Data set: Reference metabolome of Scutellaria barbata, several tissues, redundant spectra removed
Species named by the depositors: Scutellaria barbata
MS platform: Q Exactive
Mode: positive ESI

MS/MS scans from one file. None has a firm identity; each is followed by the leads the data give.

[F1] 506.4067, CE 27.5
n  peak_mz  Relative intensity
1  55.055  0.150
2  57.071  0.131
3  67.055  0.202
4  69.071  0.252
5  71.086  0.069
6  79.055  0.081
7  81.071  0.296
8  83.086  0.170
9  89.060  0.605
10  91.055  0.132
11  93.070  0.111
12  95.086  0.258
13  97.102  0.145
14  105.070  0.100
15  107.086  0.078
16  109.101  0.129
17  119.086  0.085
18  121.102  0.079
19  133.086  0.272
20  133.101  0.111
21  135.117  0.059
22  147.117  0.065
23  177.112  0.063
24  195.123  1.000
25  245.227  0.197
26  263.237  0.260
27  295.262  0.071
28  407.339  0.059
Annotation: By mass alone: 147.117 C11H15+, 135.117 C10H15+, 133.101 C10H13+, 133.086 C6H13O3+, 121.102 C9H13+, 119.086 C9H11+, 109.101 C8H13+, 107.086 C8H11+, 105.070 C8H9+, 97.102 C7H13+, 95.086 C7H11+, 93.070 C7H9+, 91.055 C7H7+, 89.060 C4H9O2+, 83.086 C6H11+, 81.071 C6H9+, 79.055 C6H7+, 71.086 C5H11+. Often a marker: 133.086 (polyethylene glycol unit), 89.060 (polyethylene glycol unit); isomers are possible. Ranked ion formulas (unconfirmed): C27H56NO7+ (81% of fragment height). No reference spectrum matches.

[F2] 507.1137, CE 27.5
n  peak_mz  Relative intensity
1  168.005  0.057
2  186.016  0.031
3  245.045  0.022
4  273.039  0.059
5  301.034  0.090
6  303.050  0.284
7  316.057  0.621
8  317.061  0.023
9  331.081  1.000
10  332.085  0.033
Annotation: C23H23O13+; most likely C23H22O13 as [M+H]+. No structure assigned. Class: Flavonoids.
Assigned peaks: 331.081 = C17H15O7+; 316.057 = C16H12O7+•; 303.050 = C15H11O7+; 301.034 = C15H9O7+; 273.039 = C14H9O6+
Candidates for C23H22O13 [M+H]+, with the chance of each: 0.13 7-GlcA tricin, COc1cc(-c2cc(=O)c3c(O)cc(OC4OC(C(=O)O)C(O)C(O)C4O)cc3o2)cc(OC)c1O; 0.87 none of these

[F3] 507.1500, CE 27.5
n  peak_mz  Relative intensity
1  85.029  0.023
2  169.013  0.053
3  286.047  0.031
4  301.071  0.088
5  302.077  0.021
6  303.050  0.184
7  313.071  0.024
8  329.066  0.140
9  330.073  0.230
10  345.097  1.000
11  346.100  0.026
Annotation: Tentatively COc1cc(-c2oc3cc(OC4OC(CO)C(O)C(O)C4O)cc(OC)c3c(=O)c2OC)ccc1O or a related isomer (C24H26O12, [M+H]+). Class: Flavonoids.
Assigned peaks: 345.097 = C18H17O7+; 330.073 = C17H14O7+•; 329.066 = C17H13O7+; 303.050 = C15H11O7+; 301.071 = C16H13O6+; 169.013 = C7H5O5+

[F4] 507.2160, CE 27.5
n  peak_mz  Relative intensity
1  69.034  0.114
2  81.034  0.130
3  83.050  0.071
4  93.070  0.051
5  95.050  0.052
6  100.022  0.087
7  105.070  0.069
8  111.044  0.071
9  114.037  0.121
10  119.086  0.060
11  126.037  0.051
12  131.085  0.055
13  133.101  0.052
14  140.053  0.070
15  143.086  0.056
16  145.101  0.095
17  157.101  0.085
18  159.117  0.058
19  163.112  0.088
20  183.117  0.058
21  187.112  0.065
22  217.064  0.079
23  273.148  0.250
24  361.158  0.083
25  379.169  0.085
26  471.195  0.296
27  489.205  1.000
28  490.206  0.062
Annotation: [M+H]+ of C28H31ClN4O3; best candidate, uncertain: CC(C)Oc1ccc(C(=O)NC(CN)Cc2ccc(-c3cn4cccc(C(C)O)c4n3)cc2)cc1Cl.
Assigned peaks: 489.205 = C28H30ClN4O2+ (H2O lost); 471.195 = C28H28ClN4O+ (2 H2O lost); 361.158 = C21H26ClO3+; 187.112 = C13H15O+; 183.117 = C14H15+; 163.112 = C11H15O+; 159.117 = C12H15+; 157.101 = C12H13+; 145.101 = C11H13+; 143.086 = C11H11+; 133.101 = C10H13+; 131.085 = C10H11+; 119.086 = C9H11+; 105.070 = C8H9+; 95.050 = C6H7O+; 93.070 = C7H9+; 83.050 = C5H7O+; 81.034 = C5H5O+; 69.034 = C4H5O+
Candidates for C28H31ClN4O3 [M+H]+, with the chance of each: 0.69 CC(C)Oc1ccc(C(=O)NC(CN)Cc2ccc(-c3cn4cccc(C(C)O)c4n3)cc2)cc1Cl; 0.31 none of these

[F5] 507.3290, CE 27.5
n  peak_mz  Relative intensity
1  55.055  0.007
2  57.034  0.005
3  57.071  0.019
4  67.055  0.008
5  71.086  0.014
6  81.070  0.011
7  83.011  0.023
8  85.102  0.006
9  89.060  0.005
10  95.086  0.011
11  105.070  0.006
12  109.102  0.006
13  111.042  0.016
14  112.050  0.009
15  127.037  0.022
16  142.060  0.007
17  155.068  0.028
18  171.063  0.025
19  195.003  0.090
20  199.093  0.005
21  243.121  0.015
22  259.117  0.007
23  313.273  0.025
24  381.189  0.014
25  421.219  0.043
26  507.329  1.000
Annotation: By mass alone: 109.102 C8H13+, 105.070 C8H9+, 95.086 C7H11+, 89.060 C4H9O2+, 85.102 C6H13+, 81.070 C6H9+. No confident formula. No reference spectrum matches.

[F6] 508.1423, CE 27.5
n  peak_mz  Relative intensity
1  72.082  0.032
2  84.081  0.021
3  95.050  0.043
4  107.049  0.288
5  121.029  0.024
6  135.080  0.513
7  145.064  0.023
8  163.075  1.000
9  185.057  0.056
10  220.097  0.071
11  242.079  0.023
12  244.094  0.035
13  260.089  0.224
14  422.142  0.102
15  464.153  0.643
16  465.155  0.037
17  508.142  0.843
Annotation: Ion formula probably C27H26NO7S+.
Assigned peaks: 508.142 = precursor; 464.153 = C26H26NO5S+ (CO2 lost); 422.142 = C24H24NO4S+ (C3H2O3 lost); 260.089 = C11H16O7+•; 220.097 = C12H14NO3+; 163.075 = C10H11O2+; 135.080 = C9H11O+; 107.049 = C7H7O+; 95.050 = C6H7O+

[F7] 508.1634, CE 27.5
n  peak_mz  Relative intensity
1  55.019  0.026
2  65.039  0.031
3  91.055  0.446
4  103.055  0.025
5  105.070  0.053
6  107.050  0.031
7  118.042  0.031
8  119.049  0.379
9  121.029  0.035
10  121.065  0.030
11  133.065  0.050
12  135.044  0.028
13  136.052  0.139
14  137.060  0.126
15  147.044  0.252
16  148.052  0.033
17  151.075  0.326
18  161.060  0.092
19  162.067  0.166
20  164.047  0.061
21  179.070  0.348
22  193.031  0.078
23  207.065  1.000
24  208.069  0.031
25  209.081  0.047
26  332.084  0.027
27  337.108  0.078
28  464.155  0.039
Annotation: Ranked ion formulas (unconfirmed): C24H30NO9S+ (97% of fragment height). If C24H30NO9S+: peaks explained: 337.108 C20H17O5+, 209.081 C11H13O4+, 207.065 C11H11O4+, 193.031 C10H9O2S+, 179.070 C10H11O3+, 161.060 C10H9O2+, 151.075 C9H11O2+, 147.044 C9H7O2+, 137.060 C8H9O2+, 133.065 C9H9O+, 119.049 C8H7O+, 105.070 C8H9+, 91.055 C7H7+. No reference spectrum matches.

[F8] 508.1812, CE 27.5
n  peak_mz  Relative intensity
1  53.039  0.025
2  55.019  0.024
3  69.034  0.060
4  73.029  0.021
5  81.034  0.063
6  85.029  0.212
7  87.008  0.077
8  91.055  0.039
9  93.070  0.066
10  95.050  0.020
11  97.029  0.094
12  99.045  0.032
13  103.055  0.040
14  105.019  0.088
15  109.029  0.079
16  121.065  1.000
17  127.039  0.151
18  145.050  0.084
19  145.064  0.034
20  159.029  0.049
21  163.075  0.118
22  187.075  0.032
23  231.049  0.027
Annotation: C24H30NO11+; most likely C24H26O11 as [M+NH4]+. No structure assigned.
Assigned peaks: 163.075 = C10H11O2+; 159.029 = C6H7O5+; 145.050 = C6H9O4+; 127.039 = C6H7O3+; 121.065 = C8H9O+; 109.029 = C6H5O2+; 105.019 = C3H5O4+; 103.055 = C8H7+; 97.029 = C5H5O2+; 93.070 = C7H9+; 87.008 = C3H3O3+; 85.029 = C4H5O2+; 81.034 = C5H5O+; 69.034 = C4H5O+

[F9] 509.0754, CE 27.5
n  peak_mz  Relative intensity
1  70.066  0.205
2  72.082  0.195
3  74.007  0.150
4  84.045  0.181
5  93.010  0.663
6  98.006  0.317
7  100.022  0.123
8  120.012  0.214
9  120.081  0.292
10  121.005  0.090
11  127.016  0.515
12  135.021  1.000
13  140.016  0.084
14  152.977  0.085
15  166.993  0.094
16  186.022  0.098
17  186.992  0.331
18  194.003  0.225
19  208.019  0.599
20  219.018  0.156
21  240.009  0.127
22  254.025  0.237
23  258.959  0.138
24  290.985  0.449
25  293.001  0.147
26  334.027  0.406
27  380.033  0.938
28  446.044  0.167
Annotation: Neutral losses: C5H7NO3 to 380.033. By mass alone: 120.081 C8H10N+, 84.045 C4H6NO+. Often a marker: 120.081 (phenylalanine immonium), 84.045 (glutamate or glutamine fragment); isomers are possible. No confident formula. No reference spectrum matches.

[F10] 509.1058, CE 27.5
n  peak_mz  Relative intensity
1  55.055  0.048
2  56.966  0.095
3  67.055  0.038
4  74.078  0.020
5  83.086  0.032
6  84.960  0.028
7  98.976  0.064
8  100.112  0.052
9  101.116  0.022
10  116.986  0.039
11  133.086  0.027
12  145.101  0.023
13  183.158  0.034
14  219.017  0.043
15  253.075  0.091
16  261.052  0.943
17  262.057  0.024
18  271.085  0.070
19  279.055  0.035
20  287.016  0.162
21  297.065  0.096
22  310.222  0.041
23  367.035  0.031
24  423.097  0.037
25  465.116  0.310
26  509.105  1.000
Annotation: C24H22NaO11+; most likely C24H22O11 as [M+Na]+. No structure assigned.
Assigned peaks: 509.105 = precursor; 465.116 = C23H22NaO9+ (CO2 lost); 287.016 = C12H8NaO7+; 261.052 = C15H10NaO3+; 67.055 = C5H7+; 55.055 = C4H7+

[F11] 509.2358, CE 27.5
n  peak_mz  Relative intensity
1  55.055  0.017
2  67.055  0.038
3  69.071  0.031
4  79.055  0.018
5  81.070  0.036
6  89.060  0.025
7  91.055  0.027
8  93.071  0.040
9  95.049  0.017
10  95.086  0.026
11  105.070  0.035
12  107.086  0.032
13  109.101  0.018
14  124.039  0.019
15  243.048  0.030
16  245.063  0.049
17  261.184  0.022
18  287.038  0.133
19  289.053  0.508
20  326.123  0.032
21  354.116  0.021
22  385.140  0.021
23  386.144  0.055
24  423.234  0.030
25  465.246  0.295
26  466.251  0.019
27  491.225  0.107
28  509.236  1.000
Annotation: C24H38NaO10+; most likely C24H38O10 as [M+Na]+. No structure assigned.
Assigned peaks: 509.236 = precursor; 491.225 = C24H36NaO9+ (H2O lost); 465.246 = C23H38NaO8+ (CO2 lost); 423.234 = C21H36NaO7+ (C3H2O3 lost); 289.053 = C9H14NaO9+; 287.038 = C9H12NaO9+; 261.184 = C15H26NaO2+; 245.063 = C8H14NaO7+; 243.048 = C8H12NaO7+; 107.086 = C8H11+; 105.070 = C8H9+; 95.086 = C7H11+; 93.071 = C7H9+; 91.055 = C7H7+; 89.060 = C4H9O2+; 81.070 = C6H9+; 69.071 = C5H9+; 67.055 = C5H7+

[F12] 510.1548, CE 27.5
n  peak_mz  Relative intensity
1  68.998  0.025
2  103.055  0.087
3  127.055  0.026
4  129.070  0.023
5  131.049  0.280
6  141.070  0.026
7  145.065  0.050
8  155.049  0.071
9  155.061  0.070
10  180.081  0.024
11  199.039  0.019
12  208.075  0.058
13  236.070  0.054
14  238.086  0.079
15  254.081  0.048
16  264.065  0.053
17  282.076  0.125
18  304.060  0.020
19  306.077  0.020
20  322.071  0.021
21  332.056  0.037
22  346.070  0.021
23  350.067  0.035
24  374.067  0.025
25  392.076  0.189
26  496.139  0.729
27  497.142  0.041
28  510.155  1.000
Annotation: Ion formula probably C30H24NO7+.
Assigned peaks: 510.155 = precursor; 496.139 = C29H22NO7+ (CH2 lost); 392.076 = C21H14NO7+; 350.067 = C19H12NO6+; 332.056 = C19H10NO5+; 282.076 = C16H12NO4+; 264.065 = C16H10NO3+; 254.081 = C15H12NO3+; 238.086 = C15H12NO2+; 236.070 = C15H10NO2+; 208.075 = C14H10NO+; 155.049 = C11H7O+; 145.065 = C10H9O+; 131.049 = C9H7O+; 103.055 = C8H7+

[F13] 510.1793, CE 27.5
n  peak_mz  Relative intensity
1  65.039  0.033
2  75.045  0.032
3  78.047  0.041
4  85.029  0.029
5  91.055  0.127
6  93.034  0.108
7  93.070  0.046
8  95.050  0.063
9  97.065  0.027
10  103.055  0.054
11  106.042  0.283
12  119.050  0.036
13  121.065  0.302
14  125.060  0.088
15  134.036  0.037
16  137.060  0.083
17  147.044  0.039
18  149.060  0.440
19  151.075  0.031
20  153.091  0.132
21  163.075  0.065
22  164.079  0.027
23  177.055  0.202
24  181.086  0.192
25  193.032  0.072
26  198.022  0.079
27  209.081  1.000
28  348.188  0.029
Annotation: Ranked ion formulas (unconfirmed): C24H32NO9S+ (100% of fragment height); C18H33NNaO14+ (96% of fragment height). If C24H32NO9S+: assigned ions: 209.081 C11H13O4+, 198.022 C8H8NO3S+, 193.032 C10H9O2S+, 181.086 C10H13O3+, 177.055 C10H9O3+, 163.075 C10H11O2+, 153.091 C9H13O2+, 149.060 C9H9O2+, 137.060 C8H9O2+, 125.060 C7H9O2+, 121.065 C8H9O+, 103.055 C8H7+, 95.050 C6H7O+, 93.070 C7H9+, 93.034 C6H5O+, 91.055 C7H7+. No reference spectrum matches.

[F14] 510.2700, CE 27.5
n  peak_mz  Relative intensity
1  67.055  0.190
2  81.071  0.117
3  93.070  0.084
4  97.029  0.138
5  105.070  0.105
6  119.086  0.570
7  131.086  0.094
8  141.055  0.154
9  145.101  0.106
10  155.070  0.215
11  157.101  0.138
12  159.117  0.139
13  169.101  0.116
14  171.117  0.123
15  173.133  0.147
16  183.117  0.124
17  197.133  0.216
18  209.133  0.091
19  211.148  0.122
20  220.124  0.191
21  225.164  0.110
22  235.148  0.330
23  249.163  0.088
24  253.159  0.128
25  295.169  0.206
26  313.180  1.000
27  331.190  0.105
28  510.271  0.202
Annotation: Ion formula probably C26H40NO9+.
Assigned peaks: 510.271 = precursor; 331.190 = C20H27O4+; 313.180 = C20H25O3+; 253.159 = C18H21O+; 249.163 = C19H21+; 235.148 = C18H19+; 225.164 = C17H21+; 220.124 = C17H16+•; 211.148 = C16H19+; 209.133 = C16H17+; 197.133 = C15H17+; 183.117 = C14H15+; 173.133 = C13H17+; 171.117 = C13H15+; 169.101 = C13H13+; 159.117 = C12H15+; 157.101 = C12H13+; 155.070 = C8H11O3+; 145.101 = C11H13+; 141.055 = C7H9O3+; 131.086 = C10H11+; 119.086 = C9H11+; 105.070 = C8H9+; 97.029 = C5H5O2+; 93.070 = C7H9+; 81.071 = C6H9+; 67.055 = C5H7+

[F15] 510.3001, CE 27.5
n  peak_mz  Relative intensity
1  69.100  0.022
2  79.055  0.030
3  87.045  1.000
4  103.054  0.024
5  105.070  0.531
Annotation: Ranked ion formulas (unconfirmed): C34H40NO3+ (94% of fragment height); C26H44N3O5S+ (94% of fragment height). If C34H40NO3+: fragment formulas: 105.070 C8H9+, 87.045 C4H7O2+. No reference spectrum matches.

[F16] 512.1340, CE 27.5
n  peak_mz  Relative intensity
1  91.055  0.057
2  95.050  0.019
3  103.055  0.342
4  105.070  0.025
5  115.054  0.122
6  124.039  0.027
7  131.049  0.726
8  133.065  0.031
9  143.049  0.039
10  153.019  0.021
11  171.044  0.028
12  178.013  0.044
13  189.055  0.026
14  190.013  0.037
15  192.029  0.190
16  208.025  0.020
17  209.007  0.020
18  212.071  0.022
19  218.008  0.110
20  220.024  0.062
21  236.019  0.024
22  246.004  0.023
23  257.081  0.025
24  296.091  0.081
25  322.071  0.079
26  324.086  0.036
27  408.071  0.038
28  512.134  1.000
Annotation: Ranked ion formulas (unconfirmed): C29H22NO8+ (100% of fragment height). If C29H22NO8+: assigned ions: 408.071 C21H14NO8+, 324.086 C18H14NO5+, 322.071 C18H12NO5+, 296.091 C17H14NO4+, 220.024 C10H6NO5+, 192.029 C9H6NO4+, 143.049 C10H7O+, 133.065 C9H9O+, 131.049 C9H7O+, 115.054 C9H7+, 103.055 C8H7+, 91.055 C7H7+. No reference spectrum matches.

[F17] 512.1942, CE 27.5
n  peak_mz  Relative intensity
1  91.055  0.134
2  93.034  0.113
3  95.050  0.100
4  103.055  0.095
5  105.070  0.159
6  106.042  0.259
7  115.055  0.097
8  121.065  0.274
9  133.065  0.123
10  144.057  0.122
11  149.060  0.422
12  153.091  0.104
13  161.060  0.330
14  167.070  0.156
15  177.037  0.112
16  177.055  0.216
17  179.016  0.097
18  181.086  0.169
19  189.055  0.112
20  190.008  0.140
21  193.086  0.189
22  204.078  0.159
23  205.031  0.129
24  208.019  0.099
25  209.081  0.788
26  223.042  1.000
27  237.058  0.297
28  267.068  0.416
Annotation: By mass alone: 121.065 C8H9O+, 115.055 C9H7+, 105.070 C8H9+, 103.055 C8H7+, 95.050 C6H7O+, 93.034 C6H5O+, 91.055 C7H7+. Ranked ion formulas (unconfirmed): C24H34NO9S+ (96% of fragment height). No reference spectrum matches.

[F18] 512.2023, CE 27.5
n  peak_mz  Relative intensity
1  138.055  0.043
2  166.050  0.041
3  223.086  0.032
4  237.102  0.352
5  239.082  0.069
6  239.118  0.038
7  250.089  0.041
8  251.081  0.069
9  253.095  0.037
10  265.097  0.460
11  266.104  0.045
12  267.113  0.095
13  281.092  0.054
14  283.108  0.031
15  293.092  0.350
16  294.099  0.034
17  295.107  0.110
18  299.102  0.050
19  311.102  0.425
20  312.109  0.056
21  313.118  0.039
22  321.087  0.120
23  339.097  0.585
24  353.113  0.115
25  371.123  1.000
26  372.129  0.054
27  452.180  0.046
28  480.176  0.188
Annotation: Neutral losses: CH4O to 480.176. Ranked ion formulas (unconfirmed): C26H30N3O8+ (92% of fragment height). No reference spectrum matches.

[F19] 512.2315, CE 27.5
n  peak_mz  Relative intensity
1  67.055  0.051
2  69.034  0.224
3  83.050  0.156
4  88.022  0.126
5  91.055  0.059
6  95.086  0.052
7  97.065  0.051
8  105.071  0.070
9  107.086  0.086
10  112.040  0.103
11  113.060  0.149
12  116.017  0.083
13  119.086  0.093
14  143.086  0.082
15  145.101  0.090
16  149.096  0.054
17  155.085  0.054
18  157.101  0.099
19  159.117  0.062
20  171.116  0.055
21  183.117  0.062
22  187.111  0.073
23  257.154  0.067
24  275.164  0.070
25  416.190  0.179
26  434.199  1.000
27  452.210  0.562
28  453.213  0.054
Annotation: Ion formula probably C25H38NO8S+.
Assigned peaks: 452.210 = C23H34NO6S+ (C2H4O2 lost); 434.199 = C23H32NO5S+ (C2H6O3 lost); 416.190 = C23H30NO4S+ (C2H8O4 lost); 275.164 = C17H23O3+; 257.154 = C17H21O2+; 187.111 = C13H15O+; 183.117 = C14H15+; 171.116 = C13H15+; 159.117 = C12H15+; 157.101 = C12H13+; 155.085 = C12H11+; 149.096 = C10H13O+; 145.101 = C11H13+; 143.086 = C11H11+; 119.086 = C9H11+; 116.017 = C4H6NOS+; 113.060 = C6H9O2+; 112.040 = C5H6NO2+; 107.086 = C8H11+; 105.071 = C8H9+; 97.065 = C6H9O+; 95.086 = C7H11+; 91.055 = C7H7+; 88.022 = C3H6NS+; 83.050 = C5H7O+; 69.034 = C4H5O+; 67.055 = C5H7+
